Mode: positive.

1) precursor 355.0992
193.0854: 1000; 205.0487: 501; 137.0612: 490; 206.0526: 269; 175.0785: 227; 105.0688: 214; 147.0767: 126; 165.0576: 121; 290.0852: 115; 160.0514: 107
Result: C16H19O9+; most likely C16H18O9 as [M+H]+. No structure assigned. A better scan would help confirm this. Estimated probability 0.86. Elutes at 5.1 min.
Annotated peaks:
- m/z 105.0688 C8H9+
- m/z 160.0514 C10H8O2+•
- m/z 193.0854 C11H13O3+
- m/z 205.0487 C11H9O4+
Possible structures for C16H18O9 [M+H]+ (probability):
- Biflorin, Cc1cc(=O)c2c(O)c(C3OC(CO)C(O)C(O)C3O)c(O)cc2o1, p=0.38
- Isobiflorin, Cc1cc(=O)c2c(O)cc(O)c(C3OC(CO)C(O)C(O)C3O)c2o1, p=0.05
- COc1ccc2c(O)c(C3OC(CO)C(O)C(O)C3O)c(=O)oc2c1, p=0.04
- not listed, p=0.53

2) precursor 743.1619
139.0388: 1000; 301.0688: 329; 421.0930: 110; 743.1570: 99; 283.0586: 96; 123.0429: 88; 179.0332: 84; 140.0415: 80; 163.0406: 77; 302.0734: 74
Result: Tentative composition C35H35O16S+. A better scan would help confirm this. Estimated probability 0.81. Elutes at 5.1 min.
Annotated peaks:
- m/z 123.0429 C7H7O2+
- m/z 139.0388 C7H7O3+
- m/z 179.0332 C9H7O4+
- m/z 283.0586 C16H11O5+
- m/z 743.1570 precursor

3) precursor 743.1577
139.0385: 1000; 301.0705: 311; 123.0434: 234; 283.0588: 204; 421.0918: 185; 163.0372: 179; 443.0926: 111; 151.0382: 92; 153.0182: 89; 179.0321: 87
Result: Tentative composition C35H35O16S+. A better scan would help confirm this. Estimated probability 0.80. Elutes at 5.1 min.
Annotated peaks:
- m/z 123.0434 C7H7O2+
- m/z 139.0385 C7H7O3+
- m/z 151.0382 C8H7O3+
- m/z 153.0182 C7H5O4+
- m/z 283.0588 C16H11O5+
- m/z 301.0705 C16H13O6+
- m/z 421.0918 C23H17O8+
- m/z 443.0926 C26H19O5S+

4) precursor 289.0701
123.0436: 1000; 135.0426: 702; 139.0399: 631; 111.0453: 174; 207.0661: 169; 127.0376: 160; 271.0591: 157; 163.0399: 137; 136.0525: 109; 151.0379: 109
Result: Ion formula C15H13O6+; adduct and structure open. A better scan would help confirm this. Elutes at 5.1 min.

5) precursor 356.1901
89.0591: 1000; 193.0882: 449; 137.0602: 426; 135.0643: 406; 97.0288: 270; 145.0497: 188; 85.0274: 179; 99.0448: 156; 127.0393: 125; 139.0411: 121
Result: Candidate ion formulas, none certain: C14H30NO9+ (score 0.56, explains 62%). Top candidate: [M+NH4]+ of C14H26O9. Under C14H30NO9+: main product ions: 145.0497 C6H9O4+, 137.0602 C8H9O2+, 135.0643 C5H11O4+, 127.0393 C6H7O3+, 99.0448 C5H7O2+, 97.0288 C5H5O2+, 89.0591 C4H9O2+, 85.0274 C4H5O2+. Elutes at 5.2 min.

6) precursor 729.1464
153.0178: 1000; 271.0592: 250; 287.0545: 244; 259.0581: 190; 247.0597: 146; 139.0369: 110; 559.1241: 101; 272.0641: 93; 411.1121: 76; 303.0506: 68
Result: C37H29O16+; most likely C37H28O16 as [M+H]+. No structure assigned. Estimated probability 0.76. Elutes at 5.2 min.
Annotated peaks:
- m/z 153.0178 C7H5O4+
- m/z 247.0597 C13H11O5+
- m/z 271.0592 C15H11O5+
- m/z 287.0545 C15H11O6+
- m/z 303.0506 C15H11O7+
- m/z 559.1241 C30H23O11+

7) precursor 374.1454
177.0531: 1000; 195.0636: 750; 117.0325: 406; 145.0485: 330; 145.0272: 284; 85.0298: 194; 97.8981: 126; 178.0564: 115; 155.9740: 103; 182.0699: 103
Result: Tentative composition C16H24NO9+. A better scan would help confirm this. Elutes at 5.3 min.

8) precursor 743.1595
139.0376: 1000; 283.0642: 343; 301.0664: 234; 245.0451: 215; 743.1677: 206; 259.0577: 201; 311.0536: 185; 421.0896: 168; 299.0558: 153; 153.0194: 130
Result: Tentative composition C36H32NaO16+. A better scan would help confirm this. Estimated probability 0.82. Elutes at 5.3 min.
Annotated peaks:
- m/z 245.0451 C13H9O5+
- m/z 259.0577 C12H12NaO5+
- m/z 299.0558 C16H11O6+
- m/z 301.0664 C14H14NaO6+
- m/z 311.0536 C17H11O6+

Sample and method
Organism: Nepenthes x ventrata
MS platform: Bruker Daltonics maXis series
Sample metadata: time: 72 h; treatment: untreated (no prey); method: concentrated injection, positive mode; material: leaf blade; extract: polar (methanol buffer)
Study: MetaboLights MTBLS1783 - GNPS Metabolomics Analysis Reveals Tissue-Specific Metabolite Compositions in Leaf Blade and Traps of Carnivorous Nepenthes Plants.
